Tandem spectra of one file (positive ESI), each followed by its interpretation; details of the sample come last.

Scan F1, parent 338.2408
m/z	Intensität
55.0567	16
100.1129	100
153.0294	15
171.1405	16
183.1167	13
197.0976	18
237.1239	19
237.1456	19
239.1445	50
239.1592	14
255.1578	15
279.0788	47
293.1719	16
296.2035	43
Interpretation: By mass alone: 100.1129 C6H14N+. Formula: undetermined. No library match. RT = 3.5 min

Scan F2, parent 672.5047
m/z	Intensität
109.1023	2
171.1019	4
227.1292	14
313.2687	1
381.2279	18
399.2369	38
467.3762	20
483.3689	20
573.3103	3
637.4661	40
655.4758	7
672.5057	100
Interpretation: Assigned ions: 655.4758 C37H67O9+, 637.4661 C37H65O8+, 483.3689 C28H51O6+, 467.3762 C28H51O5+, 399.2369 C21H35O7+, 227.1292 C12H19O4+. Tentative composition C37H70NO9+. RT = 3.5 min

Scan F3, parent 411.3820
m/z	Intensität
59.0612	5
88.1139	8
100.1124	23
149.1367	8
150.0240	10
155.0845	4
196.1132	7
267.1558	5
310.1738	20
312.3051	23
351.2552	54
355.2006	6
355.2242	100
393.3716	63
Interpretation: Mass differences fit H2O to 393.3716. By mass alone: 100.1124 C6H14N+, 59.0612 C2H7N2+. Formula: undetermined. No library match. RT = 3.6 min

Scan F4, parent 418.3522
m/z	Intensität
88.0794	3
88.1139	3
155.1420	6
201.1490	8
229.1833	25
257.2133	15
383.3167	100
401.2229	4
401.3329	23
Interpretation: Mass differences fit H2O + NH3 to 383.3167. Formula candidates: C23H48NO5+ (41% of fragment height). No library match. RT = 3.7 min

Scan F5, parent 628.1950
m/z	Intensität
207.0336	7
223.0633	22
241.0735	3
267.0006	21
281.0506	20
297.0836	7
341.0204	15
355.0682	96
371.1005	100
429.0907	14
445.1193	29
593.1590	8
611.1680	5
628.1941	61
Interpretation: Formula candidates: C30H34N3O10S+ (96% of fragment height). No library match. RT = 3.9 min

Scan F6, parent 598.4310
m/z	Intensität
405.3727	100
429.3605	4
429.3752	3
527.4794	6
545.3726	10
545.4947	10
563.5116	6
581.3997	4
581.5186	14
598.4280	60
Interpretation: C33H60NO8+; most likely C33H56O8 as [M+NH4]+. No structure assigned. (p = 0.87). RT = 3.9 min.
Structure candidates for C33H56O8 [M+NH4]+, most likely first: 21% CCCCCCCCCCCCCCCCCCCCCc1cc(O)cc(OC2OC(C(=O)O)C(O)C(O)C2O)c1 (in silico); 79% not listed

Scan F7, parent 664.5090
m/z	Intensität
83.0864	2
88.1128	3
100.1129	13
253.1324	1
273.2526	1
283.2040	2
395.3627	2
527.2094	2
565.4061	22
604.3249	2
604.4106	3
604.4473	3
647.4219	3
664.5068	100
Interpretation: By mass alone: 100.1129 C6H14N+, 88.1128 C5H14N+, 83.0864 C6H11+. Formula: undetermined. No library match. RT = 4.3 min

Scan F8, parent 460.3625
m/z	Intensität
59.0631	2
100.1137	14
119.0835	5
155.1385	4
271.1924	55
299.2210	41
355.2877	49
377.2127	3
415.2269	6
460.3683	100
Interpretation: Formula candidates: C25H50NO6+ (43% of fragment height). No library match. RT = 4.4 min

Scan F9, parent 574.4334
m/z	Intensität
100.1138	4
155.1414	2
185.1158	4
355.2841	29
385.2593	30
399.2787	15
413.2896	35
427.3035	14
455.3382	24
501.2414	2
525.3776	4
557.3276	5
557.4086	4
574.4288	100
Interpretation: Mass differences fit NH3 to 557.4086. Fragment formulas: 525.3776 C30H53O7+, 455.3382 C26H47O6+, 427.3035 C24H43O6+, 413.2896 C23H41O6+, 385.2593 C21H37O6+, 355.2841 C21H39O4+. C31H60NO8+; most likely C31H56O8 as [M+NH4]+. No structure assigned. (p = 0.95). RT = 4.4 min.
Structure candidates for C31H56O8 [M+NH4]+, most likely first: 5% CCCCCCCCCC(=O)OCC(COC(=O)CCCCCCC)OC(=O)CCCCCCCC(=O)OC (in silico); 4% CCCCCCCCCC(=O)OC(COC(=O)CCCCCCC)COC(=O)CCCCCCCC(=O)OC (in silico); 4% CCCCCCCCCC(=O)OCC(COC(=O)CCCCCCCC(=O)OC)OC(=O)CCCCCCC (in silico); 87% not listed

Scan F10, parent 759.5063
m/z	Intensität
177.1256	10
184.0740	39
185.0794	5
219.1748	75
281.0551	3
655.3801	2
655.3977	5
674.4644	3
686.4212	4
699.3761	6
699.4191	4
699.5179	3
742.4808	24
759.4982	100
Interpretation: Mass differences fit NH3 to 742.4808. Formula candidates: C45H67N4O6+ (83% of fragment height). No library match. RT = 4.4 min

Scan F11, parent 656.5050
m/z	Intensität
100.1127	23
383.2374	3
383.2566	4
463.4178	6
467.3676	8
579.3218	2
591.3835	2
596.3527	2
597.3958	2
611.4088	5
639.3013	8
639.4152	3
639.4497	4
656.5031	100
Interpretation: By mass alone: 100.1127 C6H14N+. Formula: undetermined. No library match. RT = 4.5 min

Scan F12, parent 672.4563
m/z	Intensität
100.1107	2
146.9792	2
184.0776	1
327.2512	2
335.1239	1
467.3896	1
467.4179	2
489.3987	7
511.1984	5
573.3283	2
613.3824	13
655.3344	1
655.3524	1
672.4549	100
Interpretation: Mass differences fit C3H9N to 613.3824. Tentative composition C34H68NNaO8P+. This ion alone may not settle the call. RT = 4.5 min

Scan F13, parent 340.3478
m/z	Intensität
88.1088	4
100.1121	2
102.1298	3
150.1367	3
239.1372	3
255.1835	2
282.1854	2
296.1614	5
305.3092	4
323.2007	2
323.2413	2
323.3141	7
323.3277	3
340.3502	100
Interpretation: By mass alone: 100.1121 C6H14N+. Formula: undetermined. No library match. RT = 4.5 min

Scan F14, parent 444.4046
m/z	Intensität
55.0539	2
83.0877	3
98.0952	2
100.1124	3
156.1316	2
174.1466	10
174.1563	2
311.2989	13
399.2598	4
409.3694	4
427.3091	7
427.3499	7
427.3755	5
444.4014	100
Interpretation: Mass differences fit H2O + NH3 to 409.3694. By mass alone: 100.1124 C6H14N+, 55.0539 C4H7+. Formula: undetermined. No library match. RT = 4.5 min

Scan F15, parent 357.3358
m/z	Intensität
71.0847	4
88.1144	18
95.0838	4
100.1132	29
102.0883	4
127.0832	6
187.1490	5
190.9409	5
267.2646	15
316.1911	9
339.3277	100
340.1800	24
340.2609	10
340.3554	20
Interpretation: Mass differences fit H2O to 339.3277. Tentative composition C22H45O3+. This ion alone may not settle the call. RT = 4.8 min

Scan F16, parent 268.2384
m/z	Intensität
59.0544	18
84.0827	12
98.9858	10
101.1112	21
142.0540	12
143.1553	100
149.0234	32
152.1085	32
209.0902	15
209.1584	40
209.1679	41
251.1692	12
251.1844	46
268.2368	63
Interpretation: By mass alone: 143.1553 C8H19N2+. Formula: undetermined. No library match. RT = 4.9 min

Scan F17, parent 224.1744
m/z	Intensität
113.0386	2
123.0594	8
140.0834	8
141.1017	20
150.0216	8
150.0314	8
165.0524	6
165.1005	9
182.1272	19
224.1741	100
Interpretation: Mass differences fit C3H6 to 182.1272, C3H9N to 165.1005. Formula: undetermined. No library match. RT = 5.0 min

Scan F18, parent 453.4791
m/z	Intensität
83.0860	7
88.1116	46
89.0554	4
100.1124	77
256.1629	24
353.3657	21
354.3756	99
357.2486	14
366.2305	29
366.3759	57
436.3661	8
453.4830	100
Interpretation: By mass alone: 100.1124 C6H14N+, 88.1116 C5H14N+, 83.0860 C6H11+. Formula: undetermined. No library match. RT = 5.0 min

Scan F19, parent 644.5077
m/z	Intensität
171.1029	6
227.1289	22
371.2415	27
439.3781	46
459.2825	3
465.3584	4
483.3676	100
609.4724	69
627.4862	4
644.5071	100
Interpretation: Mass differences fit H2O + NH3 to 609.4724. Tentative composition C36H70NO8+. RT = 5.1 min

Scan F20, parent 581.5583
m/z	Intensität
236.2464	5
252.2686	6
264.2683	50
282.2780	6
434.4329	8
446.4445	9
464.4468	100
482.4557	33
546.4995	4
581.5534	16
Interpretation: Formula candidates: C36H73N2O3+ (67% of fragment height). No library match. RT = 5.4 min

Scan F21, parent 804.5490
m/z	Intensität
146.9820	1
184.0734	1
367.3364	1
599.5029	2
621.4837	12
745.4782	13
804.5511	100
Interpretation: Mass differences fit C3H9N to 745.4782. C44H80NNaO8P+; most likely C44H80NO8P as [M+Na]+. No structure assigned. (p = 0.74). RT = 6.0 min

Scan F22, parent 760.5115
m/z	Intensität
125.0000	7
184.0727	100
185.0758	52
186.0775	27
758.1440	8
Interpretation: Tentative composition C40H75NO10P+. This ion alone may not settle the call. (p = 0.59). RT = 6.2 min

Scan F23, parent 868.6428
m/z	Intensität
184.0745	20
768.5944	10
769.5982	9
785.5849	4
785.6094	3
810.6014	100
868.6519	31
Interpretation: Tentative composition C49H91NO9P+. This ion alone may not settle the call. (p = 0.51). RT = 6.6 min

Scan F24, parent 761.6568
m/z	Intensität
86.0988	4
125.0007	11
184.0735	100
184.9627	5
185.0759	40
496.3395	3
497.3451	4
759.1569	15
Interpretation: C43H90N2O6P+; most likely C43H89N2O6P as [M+H]+. No structure assigned. (p = 0.86). RT = 6.7 min

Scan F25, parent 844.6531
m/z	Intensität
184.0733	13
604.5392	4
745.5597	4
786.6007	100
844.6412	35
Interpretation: Tentative composition C48H93NO8P+. The selected precursor is its M+2 isotope peak. (p = 0.51). RT = 7.0 min

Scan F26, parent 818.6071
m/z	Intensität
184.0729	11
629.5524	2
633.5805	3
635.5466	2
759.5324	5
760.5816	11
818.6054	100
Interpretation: Mass differences fit C3H9N to 759.5324. Likely the lipid PC O-40:7 (C48H84NO7P, [M+H]+). (p = 0.82). RT = 7.1 min

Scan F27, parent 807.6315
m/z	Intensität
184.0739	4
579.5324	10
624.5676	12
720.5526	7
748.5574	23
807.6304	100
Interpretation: Mass differences fit C3H9N to 748.5574. The ion is C45H89N2NaO6P+. RT = 7.2 min

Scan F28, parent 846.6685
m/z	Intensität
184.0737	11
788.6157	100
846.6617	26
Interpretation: Tentative composition C46H93N3O8P+. This ion alone may not settle the call. (p = 0.52). RT = 7.3 min

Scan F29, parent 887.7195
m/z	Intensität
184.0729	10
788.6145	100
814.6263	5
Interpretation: C50H100N2O8P+; most likely C50H96NO8P as [M+NH4]+. No structure assigned. Likely class: Glycerophospholipids. (p = 0.90). RT = 7.4 min

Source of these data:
Organism: Homo sapiens
This injection: material: plasma; clinical group: healthy control; treatment: rest; method: reversed-phase LC-MS, positive mode, QTOF
Dataset: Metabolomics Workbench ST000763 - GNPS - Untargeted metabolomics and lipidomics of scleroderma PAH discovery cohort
